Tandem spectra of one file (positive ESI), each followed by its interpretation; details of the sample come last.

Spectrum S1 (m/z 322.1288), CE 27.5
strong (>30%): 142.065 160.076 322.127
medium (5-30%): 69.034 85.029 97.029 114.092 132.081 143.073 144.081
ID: Losses from the precursor: C6H10O5 to 160.076, C6H12O6 to 142.065. Ranked ion formulas (unconfirmed): C16H20NO6+ 0.82. Under C16H20NO6+: assigned ions: 160.076 C10H10NO+, 144.081 C10H10N+, 142.065 C10H8N+, 132.081 C9H10N+, 114.092 C6H12NO+, 97.029 C5H5O2+, 85.029 C4H5O2+, 69.034 C4H5O+. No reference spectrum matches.

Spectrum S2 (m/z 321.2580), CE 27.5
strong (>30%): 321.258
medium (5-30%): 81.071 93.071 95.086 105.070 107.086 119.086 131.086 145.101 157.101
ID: Ion formula probably C24H33+.
Peaks: 81.071 C6H9+; 93.071 C7H9+; 95.086 C7H11+; 105.070 C8H9+; 107.086 C8H11+; 119.086 C9H11+; 131.086 C10H11+; 145.101 C11H13+; 157.101 C12H13+; 321.258 C24H33+ precursor

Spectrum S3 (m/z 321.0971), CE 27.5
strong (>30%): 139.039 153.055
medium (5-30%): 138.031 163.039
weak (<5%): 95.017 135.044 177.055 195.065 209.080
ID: [M+H]+ of C16H16O7, probably 4'-Methyl-epigallocatechin, COc1c(O)cc(C2Oc3cc(O)cc(O)c3CC2O)cc1O. Likely class: Flavonoids.
Possible structures for C16H16O7 [M+H]+ (probability): 4'-Methyl-epigallocatechin, COc1c(O)cc(C2Oc3cc(O)cc(O)c3CC2O)cc1O, p=73%; COc1cc(C2Oc3cc(O)cc(O)c3CC2O)cc(O)c1O, p=6%; something else, p=21%
Peaks: 139.039 C7H7O3+ (*c1cc(O)c(OC)c(O)c1); 153.055 C8H9O3+; 163.039 C9H7O3+; 177.055 C10H9O3+; 195.065 C10H11O4+

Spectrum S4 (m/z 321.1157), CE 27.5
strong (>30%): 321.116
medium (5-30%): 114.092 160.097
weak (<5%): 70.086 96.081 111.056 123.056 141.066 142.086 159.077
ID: Small ions: 160.097 C7H14NO3+, 159.077 C6H11N2O3+, 142.086 C7H12NO2+, 141.066 C6H9N2O2+, 123.056 C6H7N2O+, 114.092 C6H12NO+, 111.056 C5H7N2O+, 96.081 C6H10N+. No confident formula. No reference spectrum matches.

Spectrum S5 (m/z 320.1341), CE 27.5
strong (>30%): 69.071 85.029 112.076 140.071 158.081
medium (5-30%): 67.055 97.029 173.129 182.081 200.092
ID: Likely formula C13H21NO8 ([M+H]+, ion C13H22NO8+).
Peaks: 67.055 C5H7+; 69.071 C5H9+; 85.029 C4H5O2+; 97.029 C5H5O2+; 112.076 C6H10NO+; 140.071 C7H10NO2+; 158.081 C7H12NO3+; 182.081 C9H12NO3+; 200.092 C9H14NO4+

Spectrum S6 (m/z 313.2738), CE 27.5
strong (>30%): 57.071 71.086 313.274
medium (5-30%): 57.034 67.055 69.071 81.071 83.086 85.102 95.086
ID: Probably MG 16:0, C19H38O4, as [M+H-H2O]+.
Peaks: 57.034 C3H5O+; 57.071 C4H9+; 67.055 C5H7+; 69.071 C5H9+; 71.086 C5H11+; 81.071 C6H9+; 83.086 C6H11+; 85.102 C6H13+; 95.086 C7H11+; 313.274 C19H37O3+ precursor

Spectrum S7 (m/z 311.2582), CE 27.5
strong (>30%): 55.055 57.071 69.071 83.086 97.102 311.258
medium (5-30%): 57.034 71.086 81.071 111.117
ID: Tentatively the lipid MG 16:1 (C19H36O4, [M+H-H2O]+).
Peaks: 55.055 C4H7+; 57.034 C3H5O+; 57.071 C4H9+; 69.071 C5H9+; 71.086 C5H11+; 81.071 C6H9+; 83.086 C6H11+; 97.102 C7H13+; 111.117 C8H15+; 311.258 C19H35O3+ precursor

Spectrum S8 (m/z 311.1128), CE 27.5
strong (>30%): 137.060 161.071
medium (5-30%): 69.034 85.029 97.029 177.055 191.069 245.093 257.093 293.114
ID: Small ions: 97.029 C5H5O2+. No confident formula. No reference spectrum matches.

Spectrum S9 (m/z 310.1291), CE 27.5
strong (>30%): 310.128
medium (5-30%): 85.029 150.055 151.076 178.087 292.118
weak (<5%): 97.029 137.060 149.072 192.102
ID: Likely formula C15H19NO6 ([M+H]+, ion C15H20NO6+).
Peaks: 85.029 C4H5O2+; 97.029 C5H5O2+; 137.060 C8H9O2+; 150.055 C8H8NO2+; 151.076 C9H11O2+; 178.087 C10H12NO2+; 192.102 C11H14NO2+; 292.118 C15H18NO5+ (loss of H2O); 310.128 C15H20NO6+ precursor

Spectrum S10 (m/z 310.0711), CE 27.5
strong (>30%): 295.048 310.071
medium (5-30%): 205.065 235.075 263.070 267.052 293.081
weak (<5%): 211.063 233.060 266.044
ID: Likely formula C17H11NO5 ([M+H]+, ion C17H12NO5+).
Possible structures for C17H11NO5 [M+H]+ (probability): COc1c(O)ccc2c1cc1c3c(cc4c(c32)OCO4)C(=O)N1, p=34%; COc1cccc2c1cc1c3c(cc4c(c32)OCO4)C(=O)ON1, p=16%; COc1cc(O)cc2c1cc1c3c(cc4c(c32)OCO4)C(=O)N1, p=11%; COc1ccc2c(cc3c4c(cc5c(c42)OCO5)C(=O)N3)c1O, p=3%; something else, p=36%
Peaks: 205.065 C15H9O+; 233.060 C16H9O2+ (loss of CH3NO3); 235.075 C16H11O2+ (loss of CHNO3); 267.052 C15H9NO4+•; 295.048 C16H9NO5+•; 310.071 C17H12NO5+ precursor

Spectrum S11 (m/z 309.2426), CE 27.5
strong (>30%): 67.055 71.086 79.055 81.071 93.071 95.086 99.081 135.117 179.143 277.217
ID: Tentatively the lipid FA 18:3;O methyl ester (C19H32O3, [M+H]+).
Peaks: 67.055 C5H7+; 71.086 C5H11+; 79.055 C6H7+; 81.071 C6H9+; 93.071 C7H9+; 95.086 C7H11+; 99.081 C6H11O+; 135.117 C10H15+; 179.143 C12H19O+; 277.217 C18H29O2+ (loss of CH4O)

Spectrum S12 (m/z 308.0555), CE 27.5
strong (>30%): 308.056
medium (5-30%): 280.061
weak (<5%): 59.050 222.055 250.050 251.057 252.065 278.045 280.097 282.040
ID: Likely formula C17H9NO5 ([M+H]+, ion C17H10NO5+).
Peaks: 222.055 C14H8NO2+ (loss of C3H2O3); 250.050 C15H8NO3+ (loss of C2H2O2); 252.065 C15H10NO3+ (loss of C2O2); 280.061 C16H10NO4+ (loss of CO); 282.040 C15H8NO5+ (loss of C2H2); 308.056 C17H10NO5+ precursor

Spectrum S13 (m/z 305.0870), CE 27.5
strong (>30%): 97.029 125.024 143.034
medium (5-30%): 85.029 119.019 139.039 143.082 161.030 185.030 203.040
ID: Likely formula C12H16O9 ([M+H]+, ion C12H17O9+).
Peaks: 85.029 C4H5O2+; 97.029 C5H5O2+; 125.024 C6H5O3+; 139.039 C7H7O3+; 143.034 C6H7O4+; 185.030 C4H9O8+; 203.040 C4H11O9+

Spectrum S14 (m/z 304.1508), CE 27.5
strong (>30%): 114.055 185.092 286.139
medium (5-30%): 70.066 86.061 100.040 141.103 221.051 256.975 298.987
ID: [M+H]+ of C12H21N3O6, probably Nicotianamine, NC(CCNC(CCN1CCC1C(=O)O)C(=O)O)C(=O)O.
Possible structures for C12H21N3O6 [M+H]+ (probability): Nicotianamine, NC(CCNC(CCN1CCC1C(=O)O)C(=O)O)C(=O)O, p=71%; something else, p=29%
Peaks: 70.066 C4H8N+; 86.061 C4H8NO+; 100.040 C4H6NO2+; 114.055 C5H8NO2+ (*CN1CCC1C(=O)O); 141.103 C7H13N2O+; 185.092 C8H13N2O3+; 286.139 C12H20N3O5+ (loss of H2O)

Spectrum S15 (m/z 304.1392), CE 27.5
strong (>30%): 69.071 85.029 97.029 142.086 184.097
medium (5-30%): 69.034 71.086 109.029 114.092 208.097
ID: Likely formula C13H21NO7 ([M+H]+, ion C13H22NO7+).
Peaks: 69.034 C4H5O+; 69.071 C5H9+; 71.086 C5H11+; 85.029 C4H5O2+; 97.029 C5H5O2+; 109.029 C6H5O2+; 114.092 C6H12NO+; 142.086 C7H12NO2+; 184.097 C9H14NO3+; 208.097 C11H14NO3+ (loss of C2H8O4)

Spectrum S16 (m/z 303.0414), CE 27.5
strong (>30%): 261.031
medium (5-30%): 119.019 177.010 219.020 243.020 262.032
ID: Losses from the precursor: C2H2O to 261.031. Ranked ion formulas (unconfirmed): C11H13Cl2N4O2+ 0.11. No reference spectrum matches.

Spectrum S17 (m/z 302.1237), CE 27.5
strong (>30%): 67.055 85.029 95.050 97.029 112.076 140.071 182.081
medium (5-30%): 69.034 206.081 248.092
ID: Likely formula C13H19NO7 ([M+H]+, ion C13H20NO7+).
Possible structures for C13H19NO7 [M+H]+ (probability): CCC1=C(C)C(=O)N(C2OC(CO)C(O)C(O)C2O)C1=O, p=39%; something else, p=61%
Peaks: 67.055 C5H7+; 69.034 C4H5O+; 85.029 C4H5O2+; 95.050 C6H7O+; 97.029 C5H5O2+; 112.076 C6H10NO+; 140.071 C7H10NO2+; 182.081 C9H12NO3+; 206.081 C11H12NO3+ (loss of C2H8O4); 248.092 C13H14NO4+ (loss of 3 H2O)

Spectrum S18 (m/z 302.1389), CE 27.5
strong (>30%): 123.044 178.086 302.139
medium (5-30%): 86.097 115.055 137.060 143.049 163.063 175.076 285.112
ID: Tentatively 6-O-Methylnorlaudanosoline, COc1cc2c(cc1O)C(Cc1ccc(O)c(O)c1)NCC2 or a related isomer (C17H19NO4, [M+H]+).
Possible structures for C17H19NO4 [M+H]+ (probability): COc1cc2c(cc1O)CCNC2Cc1ccc(O)c(O)c1, p=15%; 6-O-Methylnorlaudanosoline, COc1cc2c(cc1O)C(Cc1ccc(O)c(O)c1)NCC2, p=9%; something else, p=76%
Peaks: 86.097 C5H12N+; 115.055 C9H7+; 123.044 C7H7O2+; 137.060 C8H9O2+; 143.049 C10H7O+; 163.063 C9H9NO2+•; 175.076 C11H11O2+; 178.086 C10H12NO2+; 285.112 C17H17O4+ (loss of NH3); 302.139 C17H20NO4+ precursor

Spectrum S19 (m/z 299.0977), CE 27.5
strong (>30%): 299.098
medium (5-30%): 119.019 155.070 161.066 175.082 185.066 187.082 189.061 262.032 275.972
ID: No confident formula. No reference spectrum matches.

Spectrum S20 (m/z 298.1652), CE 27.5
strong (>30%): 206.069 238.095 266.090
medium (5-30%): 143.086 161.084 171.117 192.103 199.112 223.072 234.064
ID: No confident formula. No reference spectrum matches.

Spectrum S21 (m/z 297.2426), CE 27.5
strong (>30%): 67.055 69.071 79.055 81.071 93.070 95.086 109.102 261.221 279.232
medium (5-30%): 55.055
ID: Tentatively the lipid FA 18:1;O2 (C18H34O4, [M+H-H2O]+).
Peaks: 55.055 C4H7+; 67.055 C5H7+; 69.071 C5H9+; 79.055 C6H7+; 81.071 C6H9+; 93.070 C7H9+; 95.086 C7H11+; 109.102 C8H13+; 261.221 C18H29O+ (loss of 2 H2O); 279.232 C18H31O2+ (loss of H2O)

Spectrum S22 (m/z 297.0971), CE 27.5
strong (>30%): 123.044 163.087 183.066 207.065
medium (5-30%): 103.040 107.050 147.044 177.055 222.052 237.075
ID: Ion formula probably C14H17O7+.
Peaks: 103.040 C4H7O3+; 107.050 C7H7O+; 123.044 C7H7O2+; 147.044 C9H7O2+; 177.055 C10H9O3+; 183.066 C9H11O4+; 207.065 C11H11O4+ (loss of C3H6O3); 222.052 C11H10O5+•; 237.075 C12H13O5+ (loss of C2H4O2)

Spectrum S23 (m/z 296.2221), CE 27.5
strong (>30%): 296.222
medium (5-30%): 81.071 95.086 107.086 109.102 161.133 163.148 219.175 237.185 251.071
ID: Ion formula probably C17H30NO3+.
Peaks: 81.071 C6H9+; 95.086 C7H11+; 107.086 C8H11+; 109.102 C8H13+; 161.133 C12H17+; 163.148 C12H19+; 219.175 C15H23O+ (loss of C2H7NO2); 237.185 C15H25O2+ (loss of C2H5NO); 296.222 C17H30NO3+ precursor

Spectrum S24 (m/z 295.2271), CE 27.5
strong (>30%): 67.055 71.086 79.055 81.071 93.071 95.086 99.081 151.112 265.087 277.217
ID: Tentatively the lipid FA 18:3;O (C18H30O3, [M+H]+).
Peaks: 67.055 C5H7+; 71.086 C5H11+; 79.055 C6H7+; 81.071 C6H9+; 93.071 C7H9+; 95.086 C7H11+; 99.081 C6H11O+; 151.112 C10H15O+; 277.217 C18H29O2+ (loss of H2O)

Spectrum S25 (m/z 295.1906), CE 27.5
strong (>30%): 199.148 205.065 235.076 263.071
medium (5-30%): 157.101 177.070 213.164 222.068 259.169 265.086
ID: Ion formula probably C17H27O4+. Some main peaks are unassigned, so the spectrum may be mixed.

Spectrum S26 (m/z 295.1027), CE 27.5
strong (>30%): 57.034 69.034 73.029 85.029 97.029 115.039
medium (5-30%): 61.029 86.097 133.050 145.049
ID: Losses from the precursor: C6H10O5 to 133.050, C6H12O6 to 115.039. Small ions: 133.050 C5H9O4+, 115.039 C5H7O3+, 97.029 C5H5O2+. No confident formula. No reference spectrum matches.

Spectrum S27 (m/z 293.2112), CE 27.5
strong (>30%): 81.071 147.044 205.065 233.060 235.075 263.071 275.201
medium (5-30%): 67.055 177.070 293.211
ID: Ion formula C18H29O3+; adduct and structure open.

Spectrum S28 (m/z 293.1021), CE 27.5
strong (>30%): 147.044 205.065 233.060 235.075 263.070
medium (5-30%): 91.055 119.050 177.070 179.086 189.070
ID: Ion formula probably C15H17O6+.

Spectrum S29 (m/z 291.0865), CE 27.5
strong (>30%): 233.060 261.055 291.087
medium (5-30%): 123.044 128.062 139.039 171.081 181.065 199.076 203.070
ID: Ion formula probably C15H15O6+. Some main peaks are unassigned, so the spectrum may be mixed.

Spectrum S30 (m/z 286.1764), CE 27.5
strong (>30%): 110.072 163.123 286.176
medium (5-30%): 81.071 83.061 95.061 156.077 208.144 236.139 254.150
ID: Likely formula C13H23N3O4 ([M+H]+, ion C13H24N3O4+). Likely class: Carboxylic acids and derivatives.
Peaks: 81.071 C6H9+; 83.061 C4H7N2+; 95.061 C5H7N2+; 110.072 C5H8N3+; 156.077 C6H10N3O2+; 163.123 C10H15N2+; 208.144 C11H18N3O+ (loss of C2H6O3); 236.139 C12H18N3O2+ (loss of CH6O2); 254.150 C12H20N3O3+ (loss of CH4O); 286.176 C13H24N3O4+ precursor

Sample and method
Species named by the depositors: Laurus nobilis
Instrument: Q Exactive
Data set: Reference metabolome of Laurus nobilis, several tissues, redundant spectra removed
